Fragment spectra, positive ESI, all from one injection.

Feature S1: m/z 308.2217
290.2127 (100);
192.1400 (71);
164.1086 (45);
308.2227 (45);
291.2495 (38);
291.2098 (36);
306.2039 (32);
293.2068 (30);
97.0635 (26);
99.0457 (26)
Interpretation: Tentative composition C18H30NO3+. Retention 347 s.

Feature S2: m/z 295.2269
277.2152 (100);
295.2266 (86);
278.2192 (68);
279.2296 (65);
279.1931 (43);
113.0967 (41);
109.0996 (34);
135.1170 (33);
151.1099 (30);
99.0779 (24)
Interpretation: The ion is C18H31O3+. Some main peaks are unassigned, so the spectrum may be mixed. Retention 324 s.

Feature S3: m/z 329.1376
149.0586 (100) <C9H9O2+>;
163.0742 (14) <C10H11O2+>;
105.0320 (9);
293.2105 (6)
Interpretation: Ion C19H21O5+, likely [M+H]+ of C19H20O5; structure open. A better scan would help confirm this. Retention 352 s.

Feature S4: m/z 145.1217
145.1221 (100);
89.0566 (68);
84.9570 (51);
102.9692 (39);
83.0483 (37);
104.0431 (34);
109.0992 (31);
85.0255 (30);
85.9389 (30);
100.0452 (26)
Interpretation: The ion is C8H17O2+. A better scan would help confirm this. Some main peaks are unassigned, so the spectrum may be mixed. Retention 282 s.

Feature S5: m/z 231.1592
101.0222 (100) <C4H5O3+>;
157.0854 (32) <C8H13O3+>;
102.0262 (6);
119.0321 (5);
231.1600 (4) <C12H23O4+ (precursor)>;
158.0897 (4)
Interpretation: [M+H]+ of C12H22O4; best candidate, uncertain: Dibutyl succinate, CCCCOC(=O)CCC(=O)OCCCC. A better scan would help confirm this. Retention 343 s.
Chance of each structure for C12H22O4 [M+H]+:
Dibutyl succinate, CCCCOC(=O)CCC(=O)OCCCC: 0.70
none of these: 0.30

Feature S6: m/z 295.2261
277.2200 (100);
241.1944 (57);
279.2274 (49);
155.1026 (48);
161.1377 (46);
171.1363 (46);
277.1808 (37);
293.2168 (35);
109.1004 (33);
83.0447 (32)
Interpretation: The ion is C18H31O3+. A better scan would help confirm this. Some main peaks are unassigned, so the spectrum may be mixed. Retention 282 s.

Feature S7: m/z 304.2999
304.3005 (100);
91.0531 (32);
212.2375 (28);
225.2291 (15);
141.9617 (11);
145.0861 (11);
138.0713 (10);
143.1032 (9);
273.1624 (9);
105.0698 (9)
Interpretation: The ion is C21H38N+. Retention 350 s.

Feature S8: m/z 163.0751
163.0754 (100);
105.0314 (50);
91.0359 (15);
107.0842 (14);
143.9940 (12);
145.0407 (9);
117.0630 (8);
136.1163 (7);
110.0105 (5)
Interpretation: The ion is C10H11O2+. A better scan would help confirm this. Retention 311 s.

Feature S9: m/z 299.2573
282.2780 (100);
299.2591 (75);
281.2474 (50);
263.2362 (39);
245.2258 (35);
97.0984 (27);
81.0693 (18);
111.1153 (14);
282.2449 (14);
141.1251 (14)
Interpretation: By mass alone: 81.0693 C6H9+. Formula: undetermined. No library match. Retention 334 s.

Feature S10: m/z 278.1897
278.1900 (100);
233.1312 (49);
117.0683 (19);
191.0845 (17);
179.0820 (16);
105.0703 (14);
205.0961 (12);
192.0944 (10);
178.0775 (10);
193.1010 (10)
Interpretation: The ion is C20H24N+. Retention 281 s.

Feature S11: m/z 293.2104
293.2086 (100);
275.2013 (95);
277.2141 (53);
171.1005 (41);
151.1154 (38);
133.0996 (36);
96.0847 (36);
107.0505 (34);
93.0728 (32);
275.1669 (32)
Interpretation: The ion is C18H29O3+. A better scan would help confirm this. Some main peaks are unassigned, so the spectrum may be mixed. Retention 297 s.

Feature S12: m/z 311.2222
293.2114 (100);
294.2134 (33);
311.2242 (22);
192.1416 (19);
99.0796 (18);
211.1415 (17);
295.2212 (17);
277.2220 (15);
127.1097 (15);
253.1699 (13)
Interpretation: The ion is C18H31O4+. Some main peaks are unassigned, so the spectrum may be mixed. Retention 346 s.

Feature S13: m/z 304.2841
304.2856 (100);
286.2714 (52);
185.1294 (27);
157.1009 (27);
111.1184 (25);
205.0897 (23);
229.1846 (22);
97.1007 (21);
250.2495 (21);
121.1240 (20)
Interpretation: Tentative composition C17H38NO3+. Some main peaks are unassigned, so the spectrum may be mixed. Retention 307 s.

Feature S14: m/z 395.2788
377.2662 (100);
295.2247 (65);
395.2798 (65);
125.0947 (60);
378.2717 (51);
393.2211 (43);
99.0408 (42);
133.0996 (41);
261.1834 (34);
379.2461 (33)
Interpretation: Tentative composition C23H39O5+. Retention 276 s.

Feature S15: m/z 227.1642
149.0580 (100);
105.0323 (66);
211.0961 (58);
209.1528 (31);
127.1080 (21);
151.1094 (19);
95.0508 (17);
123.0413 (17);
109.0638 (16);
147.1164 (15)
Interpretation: Tentative composition C13H23O3+. Some main peaks are unassigned, so the spectrum may be mixed. Retention 299 s.

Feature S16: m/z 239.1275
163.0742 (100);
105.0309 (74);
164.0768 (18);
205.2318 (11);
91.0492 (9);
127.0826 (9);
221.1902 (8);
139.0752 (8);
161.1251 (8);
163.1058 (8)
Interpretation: Ion C13H19O4+, likely [M+H]+ of C13H18O4; structure open. Retention 313 s.

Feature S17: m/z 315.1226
149.0585 (100) <C9H9O2+>;
105.0320 (15);
150.0613 (12);
163.0753 (7) <C10H11O2+>;
295.2242 (5);
95.0838 (4)
Interpretation: [M+H]+ of C18H18O5, probably Diethylene glycol dibenzoate, O=C(OCCOCCOC(=O)c1ccccc1)c1ccccc1. A better scan would help confirm this. Retention 275 s.
Chance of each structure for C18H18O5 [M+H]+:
Diethylene glycol dibenzoate, O=C(OCCOCCOC(=O)c1ccccc1)c1ccccc1: 0.78
none of these: 0.22

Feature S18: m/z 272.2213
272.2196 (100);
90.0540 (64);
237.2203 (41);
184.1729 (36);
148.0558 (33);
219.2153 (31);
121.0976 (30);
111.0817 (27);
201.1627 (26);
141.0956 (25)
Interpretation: Tentative composition C15H30NO3+. Some main peaks are unassigned, so the spectrum may be mixed. Retention 352 s.

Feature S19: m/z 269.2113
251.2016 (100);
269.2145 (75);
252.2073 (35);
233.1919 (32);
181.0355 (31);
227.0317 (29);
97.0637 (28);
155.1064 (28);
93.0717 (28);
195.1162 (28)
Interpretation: By mass alone: 155.1064 C9H15O2+. Formula: undetermined. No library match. Retention 281 s.

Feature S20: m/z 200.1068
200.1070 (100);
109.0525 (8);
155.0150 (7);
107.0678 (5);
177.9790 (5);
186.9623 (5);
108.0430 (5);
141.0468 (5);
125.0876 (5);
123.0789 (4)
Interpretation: Tentative composition C13H14NO+. Retention 277 s.

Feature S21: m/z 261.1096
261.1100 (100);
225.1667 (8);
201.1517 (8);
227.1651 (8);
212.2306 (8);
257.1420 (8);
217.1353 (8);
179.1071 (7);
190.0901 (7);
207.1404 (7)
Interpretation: The ion is C13H18NaO4+. Another ion of the same compound would help confirm this. Retention 347 s.

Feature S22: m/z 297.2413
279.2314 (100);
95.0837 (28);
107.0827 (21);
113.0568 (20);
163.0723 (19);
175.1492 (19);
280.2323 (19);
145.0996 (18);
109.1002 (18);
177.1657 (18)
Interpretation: By mass alone: 109.1002 C8H13+. Formula candidates: C18H33O3+ (score 0.39, explains 21%). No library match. Retention 297 s.

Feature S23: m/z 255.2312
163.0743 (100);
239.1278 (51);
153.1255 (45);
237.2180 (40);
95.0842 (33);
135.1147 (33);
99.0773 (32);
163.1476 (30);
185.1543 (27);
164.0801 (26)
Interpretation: The ion is C16H31O2+. A better scan would help confirm this. Some main peaks are unassigned, so the spectrum may be mixed. Retention 347 s.

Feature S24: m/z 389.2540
371.2430 (100) <C20H35O6+>;
201.1474 (45) <C11H21O3+>;
227.1278 (43) <C12H19O4+>;
372.2440 (37);
245.1363 (27) <C12H21O5+>;
127.1110 (21) <C8H15O+>;
125.0944 (20);
171.0979 (14);
245.1689 (13);
109.1004 (13) <C8H13+>
Interpretation: Tentative composition C20H37O7+. Retention 338 s.

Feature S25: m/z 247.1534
89.0222 (100) <C3H5O3+>;
173.0816 (43);
145.0848 (40) <C7H13O3+>;
191.0918 (37) <C8H15O5+>;
174.0858 (27);
117.0186 (20) <C4H5O4+>;
90.0296 (19);
247.1561 (18);
135.0290 (17) <C4H7O5+>;
155.0667 (17)
Interpretation: Tentative composition C12H23O5+. Retention 292 s.
Chance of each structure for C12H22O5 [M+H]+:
dibutyl (s)-malate, CCCCOC(=O)CC(O)C(=O)OCCCC: 0.29
butyl 2-(2-butoxy-2-oxoethoxy)acetate, CCCCOC(=O)COCC(=O)OCCCC: 0.14
none of these: 0.57

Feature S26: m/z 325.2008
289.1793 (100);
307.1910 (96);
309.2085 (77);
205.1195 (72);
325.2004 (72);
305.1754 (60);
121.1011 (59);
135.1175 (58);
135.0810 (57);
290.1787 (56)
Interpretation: Tentative composition C18H29O5+. Retention 289 s.

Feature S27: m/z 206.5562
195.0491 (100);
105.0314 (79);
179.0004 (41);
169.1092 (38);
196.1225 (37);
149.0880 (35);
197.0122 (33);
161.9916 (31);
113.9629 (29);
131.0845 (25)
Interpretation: Formula: undetermined. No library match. Retention 335 s.

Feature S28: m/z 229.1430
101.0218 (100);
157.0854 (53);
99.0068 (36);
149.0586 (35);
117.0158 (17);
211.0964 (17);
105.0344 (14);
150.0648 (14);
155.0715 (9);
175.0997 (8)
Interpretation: Tentative composition C12H21O4+. Some main peaks are unassigned, so the spectrum may be mixed. Retention 342 s.

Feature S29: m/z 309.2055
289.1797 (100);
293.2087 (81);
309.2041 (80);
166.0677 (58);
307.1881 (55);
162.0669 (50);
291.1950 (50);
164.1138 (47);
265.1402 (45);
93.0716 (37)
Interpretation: Tentative composition C18H29O4+. Retention 295 s.

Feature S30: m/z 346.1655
163.0748 (100) <C10H11O2+>;
149.0596 (55) <C9H9O2+>;
119.0489 (15) <C8H7O+>;
105.0318 (14);
164.0778 (12);
97.0997 (7);
150.0644 (6);
291.2393 (6);
111.0844 (5);
121.0999 (5) <C9H13+>
Interpretation: The ion is C19H24NO5+. A better scan would help confirm this. Retention 349 s.

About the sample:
Organism: Homo sapiens
Mass spectrometer: maXis
Preparation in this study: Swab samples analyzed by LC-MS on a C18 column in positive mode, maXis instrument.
Method: C18 column, positive mode, maXis
Material: skin swab, eye
Data set: Surferbiome London
